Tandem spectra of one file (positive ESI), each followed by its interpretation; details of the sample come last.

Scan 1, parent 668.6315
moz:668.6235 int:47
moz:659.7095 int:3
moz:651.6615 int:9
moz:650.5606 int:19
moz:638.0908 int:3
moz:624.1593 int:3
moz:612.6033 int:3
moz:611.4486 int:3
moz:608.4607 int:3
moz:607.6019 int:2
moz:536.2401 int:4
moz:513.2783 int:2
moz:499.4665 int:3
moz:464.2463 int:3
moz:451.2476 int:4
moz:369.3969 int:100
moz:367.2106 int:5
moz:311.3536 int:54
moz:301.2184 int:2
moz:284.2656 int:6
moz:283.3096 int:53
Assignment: Ion formula probably C45H82NO2+. A better scan would help confirm this. (p = 0.70). Retention time: 1769 s.

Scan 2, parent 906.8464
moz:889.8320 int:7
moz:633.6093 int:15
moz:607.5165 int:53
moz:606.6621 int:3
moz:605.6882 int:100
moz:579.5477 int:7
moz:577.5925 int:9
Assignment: Ion formula probably C57H112NO6+. A better scan would help confirm this. Retention time: 1771 s.

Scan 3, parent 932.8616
moz:915.8940 int:21
moz:659.6540 int:17
moz:633.6177 int:100 ann:C42H81O3+
moz:631.7104 int:33 ann:C45H91+
moz:605.5899 int:38
moz:603.5975 int:36
moz:577.5472 int:15
Assignment: Ion formula probably C59H114NO6+. Retention time: 1771 s.

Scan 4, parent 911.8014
moz:911.8039 int:100 ann:C57H108NaO6+ (precursor)
moz:656.5672 int:1
moz:655.5634 int:3 ann:C41H76NaO4+
moz:634.5849 int:1
moz:633.5810 int:3
moz:631.5552 int:1
moz:630.5510 int:4
moz:629.5465 int:11
moz:628.5359 int:9
moz:627.5317 int:21 ann:C39H72NaO4+
moz:609.5706 int:1
moz:608.5696 int:5
moz:607.5647 int:12
moz:606.5542 int:8
moz:605.5503 int:20 ann:C39H73O4+
moz:601.5162 int:1
moz:600.5059 int:1
moz:599.5016 int:2 ann:C37H68NaO4+
moz:579.5334 int:1
moz:578.5226 int:1
moz:577.5195 int:2 ann:C37H69O4+
moz:267.2681 int:1 ann:C18H35O+
moz:265.2524 int:2 ann:C18H33O+
moz:123.1167 int:1
moz:111.1167 int:1
moz:109.1010 int:1 ann:C8H13+
moz:97.1009 int:1 ann:C7H13+
moz:95.0852 int:2 ann:C7H11+
Assignment: C57H108NaO6+; most likely C57H108O6 as [M+Na]+. No structure assigned. (p = 0.87). Retention time: 1771 s.

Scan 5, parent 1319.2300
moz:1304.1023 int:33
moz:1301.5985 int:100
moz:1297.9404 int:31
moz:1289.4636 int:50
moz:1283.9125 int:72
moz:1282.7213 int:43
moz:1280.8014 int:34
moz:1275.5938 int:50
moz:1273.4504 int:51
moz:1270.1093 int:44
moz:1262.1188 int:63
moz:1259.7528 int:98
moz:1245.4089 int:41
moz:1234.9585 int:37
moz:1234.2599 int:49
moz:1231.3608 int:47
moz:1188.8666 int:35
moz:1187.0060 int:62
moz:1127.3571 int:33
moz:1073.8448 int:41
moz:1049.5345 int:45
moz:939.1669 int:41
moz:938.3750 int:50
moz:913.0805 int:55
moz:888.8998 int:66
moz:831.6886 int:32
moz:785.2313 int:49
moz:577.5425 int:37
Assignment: Ion formula probably C90H160NO4+. This ion alone may not settle the call. Retention time: 1772 s.

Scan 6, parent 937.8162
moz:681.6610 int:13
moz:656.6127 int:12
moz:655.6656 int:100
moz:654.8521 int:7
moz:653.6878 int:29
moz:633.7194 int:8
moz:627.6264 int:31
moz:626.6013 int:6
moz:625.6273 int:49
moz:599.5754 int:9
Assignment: The ion is C59H110NaO6+. A better scan would help confirm this. Retention time: 1773 s.

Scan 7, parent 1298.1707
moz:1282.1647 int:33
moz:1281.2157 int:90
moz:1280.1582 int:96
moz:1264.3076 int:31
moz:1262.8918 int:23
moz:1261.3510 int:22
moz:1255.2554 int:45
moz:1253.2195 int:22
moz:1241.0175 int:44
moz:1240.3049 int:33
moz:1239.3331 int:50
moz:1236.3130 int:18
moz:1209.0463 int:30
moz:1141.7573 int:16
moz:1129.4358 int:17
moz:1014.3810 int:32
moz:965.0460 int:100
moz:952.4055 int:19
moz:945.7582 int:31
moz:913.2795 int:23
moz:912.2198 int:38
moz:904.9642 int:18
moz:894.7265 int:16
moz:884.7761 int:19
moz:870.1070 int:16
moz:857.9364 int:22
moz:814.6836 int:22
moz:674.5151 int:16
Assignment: Ion formula probably C90H153O4+. This ion alone may not settle the call. Retention time: 1774 s.

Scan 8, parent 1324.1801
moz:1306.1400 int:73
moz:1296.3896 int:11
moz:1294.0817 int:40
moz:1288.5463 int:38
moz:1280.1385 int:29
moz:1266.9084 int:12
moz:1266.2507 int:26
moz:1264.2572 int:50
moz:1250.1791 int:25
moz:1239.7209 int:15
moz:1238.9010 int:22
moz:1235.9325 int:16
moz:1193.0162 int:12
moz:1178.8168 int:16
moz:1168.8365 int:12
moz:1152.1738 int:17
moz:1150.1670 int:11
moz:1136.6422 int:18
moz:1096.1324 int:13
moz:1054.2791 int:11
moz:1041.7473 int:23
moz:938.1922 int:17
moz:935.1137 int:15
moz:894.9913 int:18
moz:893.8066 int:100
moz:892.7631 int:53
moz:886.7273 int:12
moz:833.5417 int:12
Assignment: Ion formula probably C90H156NaO4+. This ion alone may not settle the call. Retention time: 1775 s.

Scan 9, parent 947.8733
moz:930.8914 int:39
moz:929.9330 int:27
moz:929.1903 int:14
moz:911.4099 int:7
moz:889.5734 int:7
moz:887.7546 int:17
moz:887.0375 int:8
moz:862.4188 int:12
moz:817.2930 int:8
moz:676.6513 int:11
moz:675.6134 int:11 ann:C43H81NO4+•
moz:674.6483 int:95
moz:673.6483 int:58 ann:C45H85O3+
moz:665.4679 int:8
moz:660.7164 int:7
moz:650.6369 int:56
moz:649.6328 int:42
moz:648.6286 int:100 ann:C42H82NO3+
moz:647.6689 int:75 ann:C44H87O2+
moz:604.5800 int:13
moz:603.5146 int:14
moz:592.5883 int:9
moz:591.6178 int:13 ann:C39H79N2O+
moz:578.5390 int:45
moz:577.5140 int:43 ann:C32H69N2O6+
moz:576.4840 int:41 ann:C35H64N2O4+•
moz:575.4825 int:39
moz:517.3997 int:7 ann:C31H53N2O4+
Assignment: Ion formula probably C59H115N2O6+. A better scan would help confirm this. (p = 0.74). Retention time: 1777 s.

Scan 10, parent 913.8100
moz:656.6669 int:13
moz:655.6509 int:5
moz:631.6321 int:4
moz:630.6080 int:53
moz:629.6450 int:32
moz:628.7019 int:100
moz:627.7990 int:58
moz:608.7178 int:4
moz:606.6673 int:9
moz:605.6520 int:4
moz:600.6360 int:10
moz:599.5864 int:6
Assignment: Ion formula probably C57H108NaO6+. The selected precursor is its M+2 isotope peak. Retention time: 1777 s.

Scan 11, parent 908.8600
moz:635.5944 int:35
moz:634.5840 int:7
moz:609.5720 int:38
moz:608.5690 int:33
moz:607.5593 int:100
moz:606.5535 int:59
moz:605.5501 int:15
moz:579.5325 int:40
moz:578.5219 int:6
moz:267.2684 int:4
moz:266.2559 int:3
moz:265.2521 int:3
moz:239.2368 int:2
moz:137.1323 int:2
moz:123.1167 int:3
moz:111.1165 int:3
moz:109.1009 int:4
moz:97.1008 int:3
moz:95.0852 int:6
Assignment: The ion is C57H114NO6+. A better scan would help confirm this. Retention time: 1781 s.

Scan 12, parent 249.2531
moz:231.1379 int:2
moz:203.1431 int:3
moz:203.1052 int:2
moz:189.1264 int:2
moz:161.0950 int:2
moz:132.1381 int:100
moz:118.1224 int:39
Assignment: By mass alone: 132.1381 C7H18NO+, 118.1224 C6H16NO+. Retention time: 1787 s.

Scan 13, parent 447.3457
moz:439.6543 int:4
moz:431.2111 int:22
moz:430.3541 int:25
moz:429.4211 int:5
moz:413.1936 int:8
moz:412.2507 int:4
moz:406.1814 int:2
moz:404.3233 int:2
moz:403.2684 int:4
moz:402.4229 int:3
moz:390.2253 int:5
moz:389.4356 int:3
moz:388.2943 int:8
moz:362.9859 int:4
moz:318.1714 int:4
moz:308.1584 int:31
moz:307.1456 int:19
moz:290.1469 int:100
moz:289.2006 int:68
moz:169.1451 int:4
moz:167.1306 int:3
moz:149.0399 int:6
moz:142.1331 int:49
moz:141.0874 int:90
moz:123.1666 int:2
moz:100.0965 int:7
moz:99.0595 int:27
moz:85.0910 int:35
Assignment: Ion formula probably C28H47O4+. Some main peaks are unassigned, so the spectrum may be mixed. Retention time: 1793 s.

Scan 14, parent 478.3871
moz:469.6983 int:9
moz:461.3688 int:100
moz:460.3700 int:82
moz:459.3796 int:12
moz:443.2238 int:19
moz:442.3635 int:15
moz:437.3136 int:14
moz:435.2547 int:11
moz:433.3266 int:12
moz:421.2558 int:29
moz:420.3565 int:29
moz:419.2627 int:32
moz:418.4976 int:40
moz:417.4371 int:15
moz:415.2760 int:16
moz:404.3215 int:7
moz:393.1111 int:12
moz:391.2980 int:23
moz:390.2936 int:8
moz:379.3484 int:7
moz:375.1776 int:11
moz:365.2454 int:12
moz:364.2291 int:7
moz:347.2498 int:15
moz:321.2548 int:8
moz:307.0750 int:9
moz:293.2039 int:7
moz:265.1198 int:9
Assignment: Ion formula probably C29H52NO4+. A better scan would help confirm this. Retention time: 1797 s.

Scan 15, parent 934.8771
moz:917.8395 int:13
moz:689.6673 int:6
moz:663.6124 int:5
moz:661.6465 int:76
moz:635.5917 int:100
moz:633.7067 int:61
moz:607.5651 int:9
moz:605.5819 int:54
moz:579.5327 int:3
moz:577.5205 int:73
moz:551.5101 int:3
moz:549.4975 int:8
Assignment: The ion is C59H116NO6+. Retention time: 1823 s.

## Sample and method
Source: Homo sapiens
Mass spectrometer: LTQ Velos ETD
Study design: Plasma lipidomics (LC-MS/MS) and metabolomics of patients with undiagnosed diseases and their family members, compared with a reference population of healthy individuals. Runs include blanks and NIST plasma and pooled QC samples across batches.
Material: blood plasma
Method: LC-MS/MS lipidomics, positive mode
Study: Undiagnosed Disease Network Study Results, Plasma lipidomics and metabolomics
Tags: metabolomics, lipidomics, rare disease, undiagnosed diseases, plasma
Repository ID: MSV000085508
